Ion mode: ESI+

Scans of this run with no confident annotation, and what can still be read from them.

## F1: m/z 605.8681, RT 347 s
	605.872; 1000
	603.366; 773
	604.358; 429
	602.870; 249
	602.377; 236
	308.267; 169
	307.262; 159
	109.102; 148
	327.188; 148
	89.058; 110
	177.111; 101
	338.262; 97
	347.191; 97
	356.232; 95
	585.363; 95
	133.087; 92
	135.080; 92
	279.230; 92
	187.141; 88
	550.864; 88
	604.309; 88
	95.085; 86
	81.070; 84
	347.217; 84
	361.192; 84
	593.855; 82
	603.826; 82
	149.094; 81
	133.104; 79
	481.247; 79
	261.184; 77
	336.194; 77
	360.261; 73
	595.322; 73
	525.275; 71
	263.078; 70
Low-mass fragments fit 109.102 C8H13+, 95.085 C7H11+, 81.070 C6H9+.

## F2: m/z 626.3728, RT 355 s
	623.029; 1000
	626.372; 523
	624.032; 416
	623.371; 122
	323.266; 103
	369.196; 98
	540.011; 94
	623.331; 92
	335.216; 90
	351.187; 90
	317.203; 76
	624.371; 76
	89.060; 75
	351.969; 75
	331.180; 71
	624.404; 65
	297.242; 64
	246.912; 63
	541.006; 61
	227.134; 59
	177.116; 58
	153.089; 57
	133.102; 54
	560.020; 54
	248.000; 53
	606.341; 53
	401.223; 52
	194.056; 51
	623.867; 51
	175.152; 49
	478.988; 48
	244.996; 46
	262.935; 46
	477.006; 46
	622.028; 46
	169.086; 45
Low-mass fragments fit 133.102 C10H13+, 89.060 C4H9O2+.

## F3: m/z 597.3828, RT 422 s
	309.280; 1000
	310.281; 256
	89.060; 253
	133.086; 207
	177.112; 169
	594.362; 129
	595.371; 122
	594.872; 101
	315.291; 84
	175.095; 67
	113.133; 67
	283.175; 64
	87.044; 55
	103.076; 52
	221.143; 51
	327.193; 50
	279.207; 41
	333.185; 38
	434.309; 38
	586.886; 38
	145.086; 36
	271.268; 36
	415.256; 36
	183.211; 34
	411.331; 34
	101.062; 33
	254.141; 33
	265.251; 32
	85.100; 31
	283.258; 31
Low-mass fragments fit 133.086 C6H13O3+, 113.133 C8H17+, 103.076 C5H11O2+, 89.060 C4H9O2+, 87.044 C4H7O2+.

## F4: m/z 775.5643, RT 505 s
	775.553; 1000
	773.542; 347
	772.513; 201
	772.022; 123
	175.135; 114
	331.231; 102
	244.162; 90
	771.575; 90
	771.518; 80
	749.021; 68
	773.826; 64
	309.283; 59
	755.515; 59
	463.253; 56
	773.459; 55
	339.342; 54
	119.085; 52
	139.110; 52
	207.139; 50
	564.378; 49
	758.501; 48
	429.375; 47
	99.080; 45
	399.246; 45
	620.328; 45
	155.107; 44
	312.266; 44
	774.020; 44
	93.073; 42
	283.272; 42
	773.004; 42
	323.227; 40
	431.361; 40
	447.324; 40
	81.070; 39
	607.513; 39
Low-mass fragments fit 155.107 C9H15O2+, 119.085 C9H11+, 81.070 C6H9+.
